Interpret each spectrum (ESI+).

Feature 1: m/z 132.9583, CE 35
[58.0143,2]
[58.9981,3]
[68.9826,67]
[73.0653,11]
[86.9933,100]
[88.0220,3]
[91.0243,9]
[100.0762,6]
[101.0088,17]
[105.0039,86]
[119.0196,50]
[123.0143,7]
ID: Unknown. The spectrum may be mixed. tR 11.7 min.

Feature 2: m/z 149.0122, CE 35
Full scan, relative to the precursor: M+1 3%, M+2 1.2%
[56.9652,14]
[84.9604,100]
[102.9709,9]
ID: Likely calcium adduct ion: CaC3H9O4+. Confidence 0.96. tR 11.7 min.

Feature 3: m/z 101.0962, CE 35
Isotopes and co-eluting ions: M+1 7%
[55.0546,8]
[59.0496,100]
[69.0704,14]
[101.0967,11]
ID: Neutral losses: CH4O to 69.0704, C3H6 to 59.0496. Ion C6H13O+, likely [M+H]+ of C6H12O; structure open. Class: Organooxygen compounds. Confidence 0.86. tR 11.7 min.
Structure candidates for C6H12O [M+H]+, most likely first: 0.30 Methyl isobutyl ketone, CC(=O)CC(C)C | 0.21 1-methoxypent-1-ene, CCCC=COC | 0.07 1-methoxy-3-methylbut-1-ene, COC=CC(C)C | 0.42 other

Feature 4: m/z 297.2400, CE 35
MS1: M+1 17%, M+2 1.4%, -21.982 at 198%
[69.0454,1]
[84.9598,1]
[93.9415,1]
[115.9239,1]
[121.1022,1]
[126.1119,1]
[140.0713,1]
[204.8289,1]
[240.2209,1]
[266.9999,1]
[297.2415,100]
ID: Composition C16H34NaO3+; not identified further. This ion alone may not settle the call. tR 11.7 min.

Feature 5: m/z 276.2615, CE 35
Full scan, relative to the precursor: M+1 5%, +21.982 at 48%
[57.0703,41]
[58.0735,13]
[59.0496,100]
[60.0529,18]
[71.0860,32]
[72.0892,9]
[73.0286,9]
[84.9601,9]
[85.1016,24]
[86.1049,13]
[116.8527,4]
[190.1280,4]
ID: Ion C16H35O3+, likely [M+H]+ of C16H34O3; structure open. What was isolated is the M+1 isotope of that ion. Confidence 0.92. tR 11.7 min.

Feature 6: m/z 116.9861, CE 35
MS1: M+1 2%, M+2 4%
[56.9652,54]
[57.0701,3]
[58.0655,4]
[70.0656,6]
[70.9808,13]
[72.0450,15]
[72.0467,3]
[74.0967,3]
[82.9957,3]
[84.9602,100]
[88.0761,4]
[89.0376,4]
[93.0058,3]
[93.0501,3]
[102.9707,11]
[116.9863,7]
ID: Reads as inorganic or metal-containing ion. Confidence 0.80. tR 11.6 min.

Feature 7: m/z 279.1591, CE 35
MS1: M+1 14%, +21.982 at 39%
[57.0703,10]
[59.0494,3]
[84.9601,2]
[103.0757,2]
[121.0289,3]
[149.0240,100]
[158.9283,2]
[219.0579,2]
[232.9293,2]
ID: [M+H]+ of C16H22O4; probably Dibutyl phthalate, CCCCOC(=O)c1ccccc1C(=O)OCCCC or a near isomer. Class: Benzene and substituted derivatives. Confidence 0.82. tR 11.6 min.
Structure candidates for C16H22O4 [M+H]+, most likely first: 0.82 Dibutyl phthalate, CCCCOC(=O)c1ccccc1C(=O)OCCCC | 0.06 Diisobutyl phthalate, CC(C)COC(=O)c1ccccc1C(=O)OCC(C)C | 0.12 other

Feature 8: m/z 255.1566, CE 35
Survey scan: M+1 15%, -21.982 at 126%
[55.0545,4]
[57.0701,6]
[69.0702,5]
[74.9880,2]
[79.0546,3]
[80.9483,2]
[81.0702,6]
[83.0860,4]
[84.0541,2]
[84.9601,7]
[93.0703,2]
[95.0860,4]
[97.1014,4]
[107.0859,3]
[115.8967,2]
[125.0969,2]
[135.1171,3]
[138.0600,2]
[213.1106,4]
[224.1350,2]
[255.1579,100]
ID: Neutral losses: C3H6 to 213.1106. Composition C12H24NaO4+; not identified further. This ion alone may not settle the call. Confidence 0.96. tR 11.6 min.

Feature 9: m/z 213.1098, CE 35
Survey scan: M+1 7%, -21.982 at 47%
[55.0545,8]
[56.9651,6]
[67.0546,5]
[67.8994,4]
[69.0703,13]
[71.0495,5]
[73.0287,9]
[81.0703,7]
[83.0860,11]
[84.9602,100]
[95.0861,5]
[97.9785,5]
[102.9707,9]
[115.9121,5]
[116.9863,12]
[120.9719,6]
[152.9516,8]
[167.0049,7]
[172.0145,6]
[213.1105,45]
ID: Low-mass fragments fit 83.0860 C6H11+, 73.0287 C3H5O2+, 69.0703 C5H9+. tR 11.6 min.

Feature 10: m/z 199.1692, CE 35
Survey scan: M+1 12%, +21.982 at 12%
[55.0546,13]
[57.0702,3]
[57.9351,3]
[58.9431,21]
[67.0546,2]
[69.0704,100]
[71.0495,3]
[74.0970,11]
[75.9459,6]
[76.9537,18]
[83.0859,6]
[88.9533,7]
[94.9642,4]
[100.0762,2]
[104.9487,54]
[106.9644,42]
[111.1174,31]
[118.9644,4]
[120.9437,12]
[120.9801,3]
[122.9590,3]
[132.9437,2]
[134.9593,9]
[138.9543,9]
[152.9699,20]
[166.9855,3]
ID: Composition C12H23O2+; not identified further. Much of the strong signal is not assigned to this ion. tR 11.6 min.

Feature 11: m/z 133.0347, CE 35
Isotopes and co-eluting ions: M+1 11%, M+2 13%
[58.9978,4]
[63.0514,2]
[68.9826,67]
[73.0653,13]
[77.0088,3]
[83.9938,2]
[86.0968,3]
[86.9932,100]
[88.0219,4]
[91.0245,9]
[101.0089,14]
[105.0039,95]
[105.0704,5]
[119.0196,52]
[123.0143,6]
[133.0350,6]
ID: Likely magnesium adduct ion: MgC3H9O4+. Confidence 0.97. tR 11.7 min.

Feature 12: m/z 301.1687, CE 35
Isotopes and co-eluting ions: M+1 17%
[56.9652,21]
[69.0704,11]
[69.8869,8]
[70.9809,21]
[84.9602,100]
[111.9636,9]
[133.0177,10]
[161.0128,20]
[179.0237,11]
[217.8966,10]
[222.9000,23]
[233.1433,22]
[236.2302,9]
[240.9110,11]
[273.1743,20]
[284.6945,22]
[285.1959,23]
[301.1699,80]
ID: Likely calcium adduct ion: CaC14H29O4+. Confidence 0.53. tR 11.7 min.

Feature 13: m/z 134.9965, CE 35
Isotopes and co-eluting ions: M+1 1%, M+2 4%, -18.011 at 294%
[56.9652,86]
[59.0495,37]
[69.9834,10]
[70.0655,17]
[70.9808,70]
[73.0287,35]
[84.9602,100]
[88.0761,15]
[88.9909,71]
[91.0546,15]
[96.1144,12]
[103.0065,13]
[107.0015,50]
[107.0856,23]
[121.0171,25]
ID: Reads as metal adduct ion. Confidence 0.85. tR 11.6 min.

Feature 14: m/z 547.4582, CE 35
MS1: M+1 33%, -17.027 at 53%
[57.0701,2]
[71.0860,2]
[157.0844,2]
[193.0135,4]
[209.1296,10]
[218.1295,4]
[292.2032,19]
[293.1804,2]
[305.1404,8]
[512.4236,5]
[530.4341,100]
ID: Neutral losses: NH3 to 530.4341. Ion formula probably C32H59N4O3+. A better scan would help confirm this. Confidence 0.81. tR 11.7 min.

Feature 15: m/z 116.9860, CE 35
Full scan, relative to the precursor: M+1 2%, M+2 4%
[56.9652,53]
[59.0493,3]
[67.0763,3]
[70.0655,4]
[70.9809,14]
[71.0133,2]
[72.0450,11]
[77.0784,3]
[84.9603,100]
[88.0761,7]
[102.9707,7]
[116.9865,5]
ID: Reads as inorganic or metal-containing ion. Confidence 0.80. tR 11.7 min.

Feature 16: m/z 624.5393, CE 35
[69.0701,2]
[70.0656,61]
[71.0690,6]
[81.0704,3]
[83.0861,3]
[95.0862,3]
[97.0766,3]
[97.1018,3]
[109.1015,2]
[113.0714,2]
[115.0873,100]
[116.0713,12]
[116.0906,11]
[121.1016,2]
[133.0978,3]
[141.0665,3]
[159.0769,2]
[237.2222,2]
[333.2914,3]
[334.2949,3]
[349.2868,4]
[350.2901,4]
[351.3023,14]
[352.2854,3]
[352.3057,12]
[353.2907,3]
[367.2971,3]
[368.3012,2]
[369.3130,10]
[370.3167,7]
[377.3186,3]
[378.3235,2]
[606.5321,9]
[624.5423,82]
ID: Ion C37H71N2O5+, likely [M+H]+ of C37H70N2O5; structure open. Class: Carboxylic acids and derivatives. What was isolated is the M+1 isotope of that ion. Confidence 0.92. tR 11.6 min.

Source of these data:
Sample origin: Vibrio cholerae
Acquired on: Thermo Fusion Orbitrap
Sample: material: bacterial cells; strain: N16961 background; method: rp pos; genotype: wild type; sample source: Bacterial origin
Data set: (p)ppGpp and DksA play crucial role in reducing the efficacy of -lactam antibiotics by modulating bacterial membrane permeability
